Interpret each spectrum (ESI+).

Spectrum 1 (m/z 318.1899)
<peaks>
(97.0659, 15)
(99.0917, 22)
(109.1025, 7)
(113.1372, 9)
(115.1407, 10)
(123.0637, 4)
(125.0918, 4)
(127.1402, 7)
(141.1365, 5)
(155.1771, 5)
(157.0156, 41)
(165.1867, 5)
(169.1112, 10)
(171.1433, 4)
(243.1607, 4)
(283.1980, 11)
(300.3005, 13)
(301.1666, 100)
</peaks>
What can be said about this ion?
Ion formula C15H28NO6+; adduct and structure open. A better scan would help confirm this. Retention 954 s.

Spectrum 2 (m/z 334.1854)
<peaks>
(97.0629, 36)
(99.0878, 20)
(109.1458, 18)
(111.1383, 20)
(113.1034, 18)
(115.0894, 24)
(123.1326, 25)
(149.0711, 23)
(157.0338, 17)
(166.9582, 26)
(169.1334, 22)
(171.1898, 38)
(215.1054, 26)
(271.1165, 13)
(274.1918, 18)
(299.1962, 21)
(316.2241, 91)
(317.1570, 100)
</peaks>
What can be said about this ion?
Low-mass fragments fit 169.1334 C9H17N2O+. Retention 982 s.

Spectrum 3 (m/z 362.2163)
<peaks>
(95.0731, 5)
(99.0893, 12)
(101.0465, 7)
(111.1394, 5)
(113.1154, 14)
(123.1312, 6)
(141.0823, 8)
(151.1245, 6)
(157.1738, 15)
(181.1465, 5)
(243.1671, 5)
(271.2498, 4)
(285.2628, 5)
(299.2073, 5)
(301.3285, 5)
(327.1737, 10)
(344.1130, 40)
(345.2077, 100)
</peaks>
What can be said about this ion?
Ion formula C17H32NO7+; adduct and structure open. A better scan would help confirm this. Some main peaks are unassigned, so the spectrum may be mixed. Retention 948 s.

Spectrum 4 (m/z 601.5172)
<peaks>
(91.0538, 5) <C7H7+>
(93.0695, 16) <C7H9+>
(95.0852, 40) <C7H11+>
(97.1008, 12) <C7H13+>
(107.0853, 13) <C8H11+>
(109.1009, 28) <C8H13+>
(119.0853, 6) <C9H11+>
(121.1010, 19) <C9H13+>
(123.1167, 16) <C9H15+>
(133.1010, 6) <C10H13+>
(135.1167, 14) <C10H15+>
(137.1324, 8) <C10H17+>
(149.1324, 9) <C11H17+>
(163.1480, 13) <C12H19+>
(239.2368, 5) <C16H31O+>
(263.2368, 8) <C18H31O+>
(265.2524, 8) <C18H33O+>
(601.5181, 100) <precursor>
</peaks>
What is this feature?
Ion C39H69O4+, likely [M+H-H2O]+ of C39H70O5; structure open. Retention 946 s.

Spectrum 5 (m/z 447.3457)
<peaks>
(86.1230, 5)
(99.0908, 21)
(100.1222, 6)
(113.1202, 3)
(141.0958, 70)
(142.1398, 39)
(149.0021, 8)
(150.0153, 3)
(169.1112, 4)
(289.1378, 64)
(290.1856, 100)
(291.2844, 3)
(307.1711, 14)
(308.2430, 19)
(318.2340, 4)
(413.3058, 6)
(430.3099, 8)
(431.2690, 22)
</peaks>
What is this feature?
Best ion formula, uncertain: C28H47O4+. Some main peaks are unassigned, so the spectrum may be mixed. Retention 967 s.

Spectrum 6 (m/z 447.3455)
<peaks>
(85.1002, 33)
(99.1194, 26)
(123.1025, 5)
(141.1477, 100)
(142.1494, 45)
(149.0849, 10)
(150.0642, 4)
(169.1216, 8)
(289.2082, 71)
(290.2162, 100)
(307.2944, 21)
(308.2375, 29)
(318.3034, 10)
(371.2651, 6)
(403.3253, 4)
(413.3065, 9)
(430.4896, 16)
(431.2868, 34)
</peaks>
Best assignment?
Best ion formula, uncertain: C28H47O4+. Some main peaks are unassigned, so the spectrum may be mixed. Retention 1019 s.

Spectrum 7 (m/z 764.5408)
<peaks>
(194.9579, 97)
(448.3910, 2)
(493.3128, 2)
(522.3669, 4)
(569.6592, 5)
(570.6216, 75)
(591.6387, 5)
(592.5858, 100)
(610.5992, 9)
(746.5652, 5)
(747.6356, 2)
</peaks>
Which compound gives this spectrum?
Best ion formula, uncertain: C40H79NO10P+. A better scan would help confirm this. Retention 971 s.

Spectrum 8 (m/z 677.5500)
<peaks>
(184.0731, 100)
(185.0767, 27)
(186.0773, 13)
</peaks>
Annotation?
Reads as inorganic or metal-containing ion. A better scan would help confirm this. Retention 959 s.

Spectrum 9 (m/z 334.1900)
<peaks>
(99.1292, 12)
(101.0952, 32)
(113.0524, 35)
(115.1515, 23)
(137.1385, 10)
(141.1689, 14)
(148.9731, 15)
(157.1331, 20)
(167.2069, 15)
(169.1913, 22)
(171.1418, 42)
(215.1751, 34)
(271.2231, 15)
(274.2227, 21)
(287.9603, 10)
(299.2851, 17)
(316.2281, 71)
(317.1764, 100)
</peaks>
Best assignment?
Low-mass fragments fit 157.1331 C8H17N2O+. Retention 993 s.

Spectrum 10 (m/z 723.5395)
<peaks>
(146.9818, 13) <C2H5NaO4P+>
(500.4822, 3)
(518.4932, 3)
(540.4749, 100)
(541.4775, 13)
(664.4675, 40) <C36H68NNaO6P+ (C3H9N lost)>
(665.4707, 6)
(723.5416, 4) <precursor>
</peaks>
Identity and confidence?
Tentatively the lipid SM 34:2;O2 (C39H77N2O6P, [M+Na]+). Retention 983 s.

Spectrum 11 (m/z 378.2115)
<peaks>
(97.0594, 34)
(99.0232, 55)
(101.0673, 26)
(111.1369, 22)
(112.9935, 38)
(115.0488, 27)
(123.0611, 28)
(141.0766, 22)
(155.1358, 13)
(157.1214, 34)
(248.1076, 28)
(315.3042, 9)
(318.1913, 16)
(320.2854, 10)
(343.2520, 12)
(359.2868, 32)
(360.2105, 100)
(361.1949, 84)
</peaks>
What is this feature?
Neutral losses: C2H4O2 to 318.1913. Low-mass fragments fit 141.0766 C5H9N4O+. Retention 1018 s.

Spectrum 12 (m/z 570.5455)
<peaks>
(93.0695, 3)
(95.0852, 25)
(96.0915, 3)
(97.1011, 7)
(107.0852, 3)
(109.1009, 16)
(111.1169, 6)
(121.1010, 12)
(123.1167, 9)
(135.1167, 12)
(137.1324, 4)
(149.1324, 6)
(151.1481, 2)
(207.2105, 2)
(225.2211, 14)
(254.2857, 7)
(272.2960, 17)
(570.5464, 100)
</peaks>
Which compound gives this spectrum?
Low-mass fragments fit 151.1481 C11H19+, 149.1324 C11H17+, 137.1324 C10H17+, 135.1167 C10H15+, 123.1167 C9H15+, 121.1010 C9H13+, 111.1169 C8H15+, 109.1009 C8H13+, 107.0852 C8H11+, 97.1011 C7H13+, 95.0852 C7H11+, 93.0695 C7H9+. Retention 966 s.

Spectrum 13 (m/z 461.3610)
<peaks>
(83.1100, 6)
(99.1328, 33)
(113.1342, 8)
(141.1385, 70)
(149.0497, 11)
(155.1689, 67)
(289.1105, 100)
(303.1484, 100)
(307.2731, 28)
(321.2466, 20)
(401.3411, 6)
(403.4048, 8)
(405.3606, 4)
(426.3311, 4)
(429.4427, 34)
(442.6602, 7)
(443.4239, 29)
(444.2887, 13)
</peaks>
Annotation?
Best ion formula, uncertain: C29H49O4+. A better scan would help confirm this. Some main peaks are unassigned, so the spectrum may be mixed. Retention 1018 s.

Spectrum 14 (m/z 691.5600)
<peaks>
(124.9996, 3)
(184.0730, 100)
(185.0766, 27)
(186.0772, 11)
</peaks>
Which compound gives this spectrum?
Reads as inorganic or metal-containing ion. A better scan would help confirm this. Retention 1031 s.

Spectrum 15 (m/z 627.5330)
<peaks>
(91.0538, 16) <C7H7+>
(93.0695, 12) <C7H9+>
(95.0851, 28) <C7H11+>
(97.1008, 9) <C7H13+>
(105.0695, 15) <C8H9+>
(107.0852, 7) <C8H11+>
(109.1009, 17) <C8H13+>
(117.0697, 7) <C9H9+>
(119.0853, 22) <C9H11+>
(121.1009, 8) <C9H13+>
(123.1166, 9) <C9H15+>
(131.0853, 8) <C10H11+>
(133.1010, 17) <C10H13+>
(147.1167, 9) <C11H15+>
(203.1791, 20) <C15H23+>
(341.3046, 100) <C21H41O3+>
(395.3148, 10) <C24H43O4+>
(627.5335, 36) <precursor>
</peaks>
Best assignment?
Best ion formula, uncertain: C41H71O4+. Retention 1020 s.

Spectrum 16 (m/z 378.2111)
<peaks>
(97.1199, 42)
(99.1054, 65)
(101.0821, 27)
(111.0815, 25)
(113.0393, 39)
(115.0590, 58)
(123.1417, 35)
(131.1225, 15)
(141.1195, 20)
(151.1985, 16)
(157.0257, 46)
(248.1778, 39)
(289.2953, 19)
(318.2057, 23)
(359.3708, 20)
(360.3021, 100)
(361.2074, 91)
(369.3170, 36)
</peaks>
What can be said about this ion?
Low-mass fragments fit 101.0821 C3H9N4+. Retention 934 s.

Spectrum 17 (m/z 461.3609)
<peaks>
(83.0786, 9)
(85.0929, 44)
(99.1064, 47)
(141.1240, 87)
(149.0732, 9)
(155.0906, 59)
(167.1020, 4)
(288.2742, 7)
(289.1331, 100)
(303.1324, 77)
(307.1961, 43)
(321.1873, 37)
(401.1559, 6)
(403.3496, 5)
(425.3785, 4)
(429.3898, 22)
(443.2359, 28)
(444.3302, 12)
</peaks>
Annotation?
Best ion formula, uncertain: C29H49O4+. A better scan would help confirm this. Some main peaks are unassigned, so the spectrum may be mixed. Retention 985 s.

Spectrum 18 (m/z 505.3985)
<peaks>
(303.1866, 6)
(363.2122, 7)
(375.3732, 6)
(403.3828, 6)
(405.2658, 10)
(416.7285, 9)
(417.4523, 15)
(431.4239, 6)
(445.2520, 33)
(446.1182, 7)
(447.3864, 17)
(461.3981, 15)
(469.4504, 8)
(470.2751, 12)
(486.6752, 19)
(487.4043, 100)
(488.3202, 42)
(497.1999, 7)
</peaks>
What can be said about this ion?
Best ion formula, uncertain: C30H53N2O4+. A better scan would help confirm this. Some main peaks are unassigned, so the spectrum may be mixed. Retention 963 s.

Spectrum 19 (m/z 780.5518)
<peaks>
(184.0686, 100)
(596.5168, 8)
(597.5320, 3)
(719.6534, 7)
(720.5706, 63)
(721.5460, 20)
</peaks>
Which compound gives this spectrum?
Ion formula C44H79NO8P+; adduct and structure open. Some main peaks are unassigned, so the spectrum may be mixed. Retention 1030 s.

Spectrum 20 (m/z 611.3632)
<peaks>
(443.1765, 13) <C28H28O3P+>
(499.2392, 100) <C32H36O3P+>
(555.3019, 24) <C36H44O3P+ (C4H8 lost)>
</peaks>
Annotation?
Best ion formula, uncertain: C40H52O3P+. Retention 994 s.
Ranked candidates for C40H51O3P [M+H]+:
  CC(C)(C)c1ccc(OP(Oc2ccc(-c3ccccc3)cc2)Oc2ccc(C(C)(C)C)cc2C(C)(C)C)c(C(C)(C)C)c1 (in silico): 10%
  other: 90%

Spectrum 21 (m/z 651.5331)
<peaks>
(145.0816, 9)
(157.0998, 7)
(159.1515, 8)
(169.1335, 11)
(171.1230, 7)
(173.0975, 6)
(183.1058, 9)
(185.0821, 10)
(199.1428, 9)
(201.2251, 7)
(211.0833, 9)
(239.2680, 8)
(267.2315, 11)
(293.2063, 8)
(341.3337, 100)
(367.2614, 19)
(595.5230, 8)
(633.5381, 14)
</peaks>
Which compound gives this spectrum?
Ion formula C43H71O4+; adduct and structure open. A better scan would help confirm this. Retention 1010 s.

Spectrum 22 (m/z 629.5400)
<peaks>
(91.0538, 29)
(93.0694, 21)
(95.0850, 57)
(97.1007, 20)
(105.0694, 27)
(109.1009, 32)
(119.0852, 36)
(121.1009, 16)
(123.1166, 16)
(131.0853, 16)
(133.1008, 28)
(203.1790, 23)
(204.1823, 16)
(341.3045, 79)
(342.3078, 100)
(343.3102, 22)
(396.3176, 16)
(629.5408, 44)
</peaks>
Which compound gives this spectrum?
Best ion formula, uncertain: C41H71O4+. Class: Glycerolipids. What was isolated is the M+2 isotope of that ion. Retention 1027 s.

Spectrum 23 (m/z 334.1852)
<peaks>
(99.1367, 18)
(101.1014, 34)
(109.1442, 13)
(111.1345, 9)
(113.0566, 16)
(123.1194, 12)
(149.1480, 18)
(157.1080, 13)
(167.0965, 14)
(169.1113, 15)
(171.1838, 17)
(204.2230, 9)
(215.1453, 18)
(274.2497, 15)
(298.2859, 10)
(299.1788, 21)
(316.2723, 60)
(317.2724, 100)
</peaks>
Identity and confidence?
Best ion formula, uncertain: C15H28NO7+. A better scan would help confirm this. Some main peaks are unassigned, so the spectrum may be mixed. Retention 937 s.

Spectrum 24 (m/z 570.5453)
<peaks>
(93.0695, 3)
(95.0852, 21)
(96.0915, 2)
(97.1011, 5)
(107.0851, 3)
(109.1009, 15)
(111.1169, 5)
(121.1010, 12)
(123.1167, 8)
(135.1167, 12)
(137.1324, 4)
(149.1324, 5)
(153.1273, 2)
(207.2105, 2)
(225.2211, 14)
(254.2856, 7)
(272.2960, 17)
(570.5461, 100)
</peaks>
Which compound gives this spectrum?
Low-mass fragments fit 153.1273 C10H17O+, 149.1324 C11H17+, 137.1324 C10H17+, 135.1167 C10H15+, 123.1167 C9H15+, 121.1010 C9H13+, 111.1169 C8H15+, 109.1009 C8H13+, 107.0851 C8H11+, 97.1011 C7H13+, 95.0852 C7H11+, 93.0695 C7H9+. Retention 934 s.

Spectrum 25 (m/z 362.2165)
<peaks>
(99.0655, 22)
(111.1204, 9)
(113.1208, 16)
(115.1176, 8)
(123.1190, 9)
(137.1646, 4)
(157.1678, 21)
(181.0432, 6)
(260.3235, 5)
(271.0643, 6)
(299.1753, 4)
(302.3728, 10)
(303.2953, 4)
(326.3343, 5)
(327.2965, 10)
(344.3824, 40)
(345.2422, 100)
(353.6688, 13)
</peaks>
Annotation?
Ion formula C17H32NO7+; adduct and structure open. A better scan would help confirm this. Retention 978 s.

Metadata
Sample origin: Homo sapiens
Instrument: LTQ Velos ETD
Method: LC-MS/MS lipidomics, positive mode
Material: blood plasma
Title: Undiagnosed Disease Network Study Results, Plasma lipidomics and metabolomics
